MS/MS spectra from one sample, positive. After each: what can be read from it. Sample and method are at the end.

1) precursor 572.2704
107.049: 3 | 131.049: 5 = C9H7O+ | 151.075: 4 | 161.060: 8 = C10H9O2+ | 163.075: 20 = C10H11O2+ | 167.070: 100 = C9H11O3+ | 177.091: 3 | 179.070: 3 | 181.086: 9 = C10H13O3+ | 187.075: 3
193.086: 27 = C11H13O3+ | 201.091: 3 | 233.117: 5 = C14H17O3+ | 237.112: 3 | 323.128: 4 | 355.154: 10 | 387.180: 6 | 405.191: 14 = C22H29O7+
-> [M+NH4]+ of C27H38O12; a weak lead is Ssioriside, COc1cc(CC(CO)C(COC2OCC(O)C(O)C2O)Cc2cc(OC)c(O)c(OC)c2)cc(OC)c1O or something close to it. Class: Lignan glycosides. Retention time: 181 s.
Ranked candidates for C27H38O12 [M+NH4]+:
- Ssioriside, COc1cc(CC(CO)C(COC2OCC(O)C(O)C2O)Cc2cc(OC)c(O)c(OC)c2)cc(OC)c1O: 69%
- not listed: 31%

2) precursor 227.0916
84.960: 1 | 93.070: 2 | 95.049: 4 | 123.044: 9 = C7H7O2+ | 140.047: 41 = C7H8O3+• | 153.055: 2 | 155.070: 52 = C8H11O3+ loss of C3H4O2 | 167.070: 5 = C9H11O3+ loss of C2H4O2 | 167.107: 3 | 171.065: 4
173.081: 2 | 177.055: 1 | 179.071: 2 | 181.050: 100 = C9H9O4+ loss of C2H6O | 191.107: 1 | 209.081: 20 = C11H13O4+ loss of H2O | 209.114: 2 | 227.092: 15 = C11H15O5+ (precursor)
-> [M+H]+ of C11H14O5; a weak lead is COc1cc(C(=O)CCO)cc(OC)c1O or something close to it. Class: Organooxygen compounds. Retention time: 139 s.
Ranked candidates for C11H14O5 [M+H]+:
- COc1cc(C(=O)CCO)cc(OC)c1O: 40%
- not listed: 60%

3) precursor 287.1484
92.049: 6 | 107.049: 36 = C7H7O+ | 108.044: 6 | 133.066: 3 | 135.080: 19 = C9H11O+ | 149.096: 3 | 156.011: 10 | 163.076: 37 | 167.070: 100 = C9H11O3+ | 193.086: 4
195.102: 30 = C11H15O3+ loss of C3H8O3 | 211.097: 4 = C11H15O4+ loss of C3H8O2 | 213.041: 4 | 213.112: 21 = C11H17O4+ loss of C3H6O2 | 231.054: 12 | 241.105: 4 | 272.020: 3 | 287.147: 6 = C14H23O6+ (precursor)
-> [M+H]+ of C14H22O6; best candidate, uncertain: COc1cc(CCCO)cc(OC)c1OC(CO)CO. Class: Benzene and substituted derivatives. Retention time: 158 s.
Ranked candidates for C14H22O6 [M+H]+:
- COc1cc(CCCO)cc(OC)c1OC(CO)CO: 66%
- not listed: 34%

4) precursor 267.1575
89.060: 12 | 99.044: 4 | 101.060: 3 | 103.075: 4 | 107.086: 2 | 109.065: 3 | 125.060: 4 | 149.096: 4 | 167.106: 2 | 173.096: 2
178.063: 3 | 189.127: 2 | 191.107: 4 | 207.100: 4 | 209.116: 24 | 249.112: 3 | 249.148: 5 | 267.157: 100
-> Ion formula probably C13H24NaO4+. A better scan would help confirm this. Retention time: 144 s.

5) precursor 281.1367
80.023: 8 | 95.049: 12 = C6H7O+ | 99.044: 15 = C5H7O2+ | 109.065: 8 = C7H9O+ | 111.081: 10 = C7H11O+ | 123.042: 59 = C5H8NaO2+ | 123.080: 9 = C8H11O+ | 125.096: 7 = C8H13O+ | 139.076: 10 = C8H11O2+ | 165.090: 16 = C8H14NaO2+
167.068: 10 = C7H12NaO3+ | 189.091: 7 = C12H13O2+ loss of CH9NaO3 | 205.123: 7 = C13H17O2+ loss of H5NaO3 | 207.100: 10 | 225.111: 29 = C12H17O4+ loss of CH5NaO | 247.132: 8 | 251.126: 100 = C12H20NaO4+ loss of CH2O | 265.142: 34
-> Likely formula C13H22O5 ([M+Na]+, ion C13H22NaO5+). A better scan would help confirm this. Retention time: 166 s.

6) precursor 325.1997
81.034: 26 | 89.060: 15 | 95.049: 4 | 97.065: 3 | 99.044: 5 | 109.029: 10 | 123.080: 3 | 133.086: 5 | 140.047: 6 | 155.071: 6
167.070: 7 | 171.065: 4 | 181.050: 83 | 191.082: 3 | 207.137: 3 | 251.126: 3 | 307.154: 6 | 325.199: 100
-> Small ions: 155.071 C8H11O3+, 133.086 C6H13O3+, 109.029 C6H5O2+, 99.044 C5H7O2+, 89.060 C4H9O2+, 81.034 C5H5O+. Commonly read as 89.060 (polyethylene glycol unit), though other structures fit. Formula: undetermined. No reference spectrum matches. Retention time: 173 s.

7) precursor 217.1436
79.054: 38 = C6H7+ | 81.070: 19 = C6H9+ | 83.049: 6 = C5H7O+ | 83.086: 35 = C6H11+ | 95.086: 2 | 97.101: 100 = C7H13+ | 101.060: 2 | 101.096: 3 | 107.086: 38 = C8H11+ | 125.096: 51 = C8H13O+ loss of C3H8O3
143.107: 7 = C8H15O2+ loss of C3H6O2 | 155.071: 8 = C8H11O3+ loss of C3H10O | 159.080: 2 | 171.117: 2 | 173.081: 3 | 199.096: 2 | 199.112: 2 | 217.144: 97 = C11H21O4+ (precursor)
-> A weak lead: MG 8:0;O, C11H22O5, [M+H-H2O]+. Retention time: 159 s.

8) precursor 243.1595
79.055: 11 = C6H7+ | 81.070: 19 = C6H9+ | 95.049: 22 = C6H7O+ | 95.086: 30 = C7H11+ | 99.044: 6 = C5H7O2+ | 105.070: 21 = C8H9+ | 107.086: 4 = C8H11+ | 109.065: 7 = C7H9O+ | 123.081: 100 = C8H11O+ | 125.096: 17 = C8H13O+
141.091: 14 = C8H13O2+ | 149.096: 6 = C10H13O+ loss of C3H10O3 | 151.076: 33 | 153.091: 8 = C9H13O2+ loss of C4H10O2 | 167.107: 4 | 169.086: 5 = C9H13O3+ loss of C4H10O | 187.097: 9 = C9H15O4+ loss of C4H8 | 207.138: 8 = C13H19O2+ loss of 2 H2O
-> Likely formula C13H22O4 ([M+H]+, ion C13H23O4+). Retention time: 145 s.

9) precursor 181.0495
85.029: 7 = C4H5O2+ loss of C5H4O2 | 93.070: 7 = C7H9+ loss of C2O4 | 95.049: 6 = C6H7O+ loss of C3H2O3 | 97.065: 5 = C6H9O+ loss of C3O3 | 99.044: 4 = C5H7O2+ loss of C4H2O2 | 107.086: 4 | 110.036: 6 = C6H6O2+• | 111.044: 4 = C6H7O2+ loss of C3H2O2 | 121.065: 6 | 121.101: 11
125.060: 5 = C7H9O2+ loss of C2O2 | 135.080: 10 | 137.060: 4 = C8H9O2+ loss of CO2 | 153.055: 5 = C8H9O3+ loss of CO | 163.075: 6 | 163.112: 4 | 171.065: 21 | 181.050: 100 = C9H9O4+ (precursor)
-> Composition C9H9O4+; not identified further. Retention time: 169 s.

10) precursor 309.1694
95.049: 7 = C6H7O+ | 105.070: 8 = C8H9+ | 109.065: 7 = C7H9O+ | 111.044: 18 = C6H7O2+ | 145.101: 13 = C11H13+ | 147.081: 33 = C10H11O+ | 155.070: 15 = C8H11O3+ | 159.081: 16 = C11H11O+ | 159.117: 21 = C12H15+ | 175.075: 56 = C11H11O2+
187.111: 21 = C13H15O+ | 201.128: 7 = C14H17O+ | 211.112: 8 = C15H15O+ loss of C2H10O4 | 229.122: 9 = C15H17O2+ loss of C2H8O3 | 247.131: 14 | 251.125: 7 | 291.160: 9 = C17H23O4+ loss of H2O | 309.169: 100 = C17H25O5+ (precursor)
-> Likely formula C17H24O5 ([M+H]+, ion C17H25O5+). Retention time: 153 s.

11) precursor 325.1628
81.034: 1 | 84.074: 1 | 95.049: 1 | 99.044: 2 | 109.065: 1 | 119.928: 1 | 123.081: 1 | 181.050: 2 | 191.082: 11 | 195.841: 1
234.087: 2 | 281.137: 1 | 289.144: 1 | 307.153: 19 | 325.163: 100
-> Reads as metal adduct ion. Retention time: 144 s.

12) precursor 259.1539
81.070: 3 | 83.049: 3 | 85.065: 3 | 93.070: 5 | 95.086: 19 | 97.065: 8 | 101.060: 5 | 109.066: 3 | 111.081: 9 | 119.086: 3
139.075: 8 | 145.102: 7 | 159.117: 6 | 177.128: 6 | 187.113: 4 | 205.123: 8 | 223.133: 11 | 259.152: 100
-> Losses from the precursor: 2 H2O to 223.133, 3 H2O to 205.123. Candidate ion formulas, none certain: C13H23O5+ 0.83. The first would be C13H22O5 as [M+H]+. Assuming C13H23O5+: main product ions: 223.133 C13H19O3+, 205.123 C13H17O2+, 187.113 C13H15O+, 177.128 C12H17O+, 159.117 C12H15+, 145.102 C11H13+, 139.075 C8H11O2+, 119.086 C9H11+, 111.081 C7H11O+, 109.066 C7H9O+, 101.060 C5H9O2+, 97.065 C6H9O+, 95.086 C7H11+, 93.070 C7H9+, 85.065 C5H9O+, 83.049 C5H7O+, 81.070 C6H9+. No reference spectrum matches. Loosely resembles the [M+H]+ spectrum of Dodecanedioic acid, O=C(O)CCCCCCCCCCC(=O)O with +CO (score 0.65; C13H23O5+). Retention time: 151 s.

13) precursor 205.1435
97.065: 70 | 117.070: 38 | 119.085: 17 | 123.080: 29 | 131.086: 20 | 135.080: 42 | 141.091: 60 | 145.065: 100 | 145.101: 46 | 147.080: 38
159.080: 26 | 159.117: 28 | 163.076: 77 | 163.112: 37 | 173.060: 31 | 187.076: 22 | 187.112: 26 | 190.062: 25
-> Likely formula C10H20O4 ([M+H]+, ion C10H21O4+). Retention time: 162 s.

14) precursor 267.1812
87.044: 10 = C4H7O2+ | 89.060: 100 = C4H9O2+ | 97.065: 11 = C6H9O+ | 99.044: 19 = C5H7O2+ | 103.076: 26 = C5H11O2+ | 105.070: 12 = C8H9+ | 107.086: 12 = C8H11+ | 109.065: 14 = C7H9O+ | 123.080: 16 = C8H11O+ | 125.060: 20 = C7H9O2+
133.086: 25 = C6H13O3+ | 149.096: 21 = C10H13O+ | 189.128: 16 | 191.108: 20 | 207.100: 14 | 209.117: 88 | 231.138: 15 | 249.149: 25
-> Ion formula probably C12H27O6+. Retention time: 143 s.

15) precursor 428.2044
76.977: 4 | 86.097: 20 = C5H12N+ | 104.107: 76 = C5H14NO+ | 125.000: 5 = C2H6O4P+ | 184.073: 100 = C5H15NO4P+ | 231.054: 6 | 271.127: 4 | 410.188: 6
-> Likely the lipid LPC 9:1;O2 (C17H34NO9P, [M+H]+). Retention time: 157 s.

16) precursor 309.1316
93.070: 2 = C7H9+ | 99.044: 3 = C5H7O2+ | 109.065: 2 = C7H9O+ | 123.081: 3 = C8H11O+ | 125.059: 2 | 135.081: 2 = C9H11O+ | 145.101: 2 = C11H13+ | 175.075: 2 = C11H11O2+ | 175.112: 2 = C12H15O+ | 205.122: 3 = C13H17O2+
219.063: 3 = C10H12NaO4+ loss of C4H10O2 | 234.087: 42 = C11H15NaO4+• | 251.126: 5 = C12H20NaO4+ loss of C2H2O2 | 278.113: 2 | 279.121: 2 = C13H20NaO5+ loss of CH2O | 291.124: 2 | 291.158: 4 | 309.131: 100 = C14H22NaO6+ (precursor)
-> [M+Na]+ of C14H22O6; best candidate, uncertain: COc1cc(CCCO)cc(OC)c1OC(CO)CO. Class: Benzene and substituted derivatives. Retention time: 157 s.
Ranked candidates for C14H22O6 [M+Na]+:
- COc1cc(CCCO)cc(OC)c1OC(CO)CO: 51%
- not listed: 49%

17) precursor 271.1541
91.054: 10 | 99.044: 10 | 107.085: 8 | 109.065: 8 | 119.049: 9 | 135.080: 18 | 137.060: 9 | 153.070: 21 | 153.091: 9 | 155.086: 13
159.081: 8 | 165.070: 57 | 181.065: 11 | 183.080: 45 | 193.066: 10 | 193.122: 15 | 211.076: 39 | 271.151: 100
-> Small ions: 153.091 C9H13O2+, 135.080 C9H11O+, 109.065 C7H9O+, 107.085 C8H11+, 99.044 C5H7O2+, 91.054 C7H7+. Commonly read as 91.054 (benzyl or tropylium), though other structures fit. Formula: undetermined. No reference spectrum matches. Retention time: 166 s.

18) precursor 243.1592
81.070: 18 = C6H9+ | 85.065: 15 = C5H9O+ | 99.044: 21 = C5H7O2+ | 101.060: 35 = C5H9O2+ | 107.086: 28 = C8H11+ | 119.085: 18 = C9H11+ | 125.096: 26 = C8H13O+ | 129.054: 18 = C6H9O3+ | 133.101: 13 = C10H13+ | 137.096: 15 = C9H13O+
147.081: 25 = C10H11O+ loss of C3H12O3 | 151.112: 14 = C10H15O+ loss of C3H8O3 | 161.096: 53 = C11H13O+ loss of C2H10O3 | 165.090: 18 = C10H13O2+ loss of C3H10O2 | 179.107: 43 = C11H15O2+ loss of C2H8O2 | 183.101: 22 = C10H15O3+ loss of C3H8O | 189.091: 21 | 207.102: 100
-> Likely formula C13H22O4 ([M+H]+, ion C13H23O4+). Retention time: 170 s.

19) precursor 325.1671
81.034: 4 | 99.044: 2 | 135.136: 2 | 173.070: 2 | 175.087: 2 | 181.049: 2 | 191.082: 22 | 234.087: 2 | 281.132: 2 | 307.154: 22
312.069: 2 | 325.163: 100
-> Small ions: 99.044 C5H7O2+, 81.034 C5H5O+. Candidate ion formulas, none certain: C18H21N4O2+ 0.49. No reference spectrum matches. Retention time: 144 s.

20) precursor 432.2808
87.044: 6 = C4H7O2+ | 89.060: 100 = C4H9O2+ | 107.070: 2 | 131.071: 2 | 133.086: 52 = C6H13O3+ | 177.112: 12 = C8H17O4+ | 221.139: 2 | 283.175: 1 | 327.202: 1 | 371.228: 1
415.254: 13 = C18H39O10+ loss of NH3
-> Likely Nonaethylene glycol, OCCOCCOCCOCCOCCOCCOCCOCCOCCO (C18H38O10, [M+NH4]+). Class: Organooxygen compounds. Retention time: 150 s.
Ranked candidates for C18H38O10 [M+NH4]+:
- Nonaethylene glycol, OCCOCCOCCOCCOCCOCCOCCOCCOCCO: 88%
- not listed: 12%

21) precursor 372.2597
87.044: 11 = C4H7O2+ | 89.060: 100 = C4H9O2+ | 103.039: 26 = C4H7O3+ | 133.086: 74 = C6H13O3+ | 147.066: 9 = C6H11O4+ | 157.164: 4 | 177.112: 16 = C8H17O4+ | 207.040: 4 | 283.175: 4 = C12H27O7+ loss of C4H11NO | 327.202: 43 = C14H31O8+ loss of C2H7N
372.260: 7 = C16H38NO8+ (precursor)
-> Likely formula C16H34O8 ([M+NH4]+, ion C16H38NO8+). Class: Organooxygen compounds. Retention time: 133 s.
Ranked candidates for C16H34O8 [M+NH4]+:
- CCOCCOCCOCCOCCOCCOCCOCCO: 30%
- CCC(O)COCCOCCOCCOCCOCCOCCO: 5%
- not listed: 65%

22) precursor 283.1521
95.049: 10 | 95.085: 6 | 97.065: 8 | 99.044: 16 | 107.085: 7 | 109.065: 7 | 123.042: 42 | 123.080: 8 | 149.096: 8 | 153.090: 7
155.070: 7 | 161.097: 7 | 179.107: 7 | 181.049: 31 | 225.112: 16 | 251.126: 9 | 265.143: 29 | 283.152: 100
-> Losses from the precursor: H2O to 265.143, CH4O to 251.126. Small ions: 123.080 C8H11O+, 107.085 C8H11+, 99.044 C5H7O2+, 97.065 C6H9O+, 95.085 C7H11+, 95.049 C6H7O+. Formula: undetermined. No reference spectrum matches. Retention time: 172 s.

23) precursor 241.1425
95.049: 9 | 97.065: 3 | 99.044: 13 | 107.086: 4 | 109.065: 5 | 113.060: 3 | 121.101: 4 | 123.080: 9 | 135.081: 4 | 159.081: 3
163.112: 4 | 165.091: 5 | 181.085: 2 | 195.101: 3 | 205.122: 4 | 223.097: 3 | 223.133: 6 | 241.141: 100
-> Losses from the precursor: 2 H2O to 205.122, C2H6O to 195.101. Small ions: 163.112 C11H15O+, 135.081 C9H11O+, 123.080 C8H11O+, 121.101 C9H13+, 113.060 C6H9O2+, 109.065 C7H9O+, 107.086 C8H11+, 99.044 C5H7O2+, 97.065 C6H9O+, 95.049 C6H7O+. Formula: undetermined. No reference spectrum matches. Retention time: 127 s.

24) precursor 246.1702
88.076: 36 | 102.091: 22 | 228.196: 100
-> Composition C12H24NO4+; not identified further. A better scan would help confirm this. Retention time: 125 s.

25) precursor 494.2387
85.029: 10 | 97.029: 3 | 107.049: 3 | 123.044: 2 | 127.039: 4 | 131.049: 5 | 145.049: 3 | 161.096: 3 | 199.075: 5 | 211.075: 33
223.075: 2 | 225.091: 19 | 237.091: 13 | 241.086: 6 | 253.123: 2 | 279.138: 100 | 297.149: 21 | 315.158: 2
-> Likely formula C25H32O9 ([M+NH4]+, ion C25H36NO9+). Some main peaks are unassigned, so the spectrum may be mixed. Retention time: 164 s.

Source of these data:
Source given for the study: Homo sapiens
Instrument: Q Exactive
Sample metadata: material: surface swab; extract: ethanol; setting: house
Dataset: Homechem LCMS data
MassIVE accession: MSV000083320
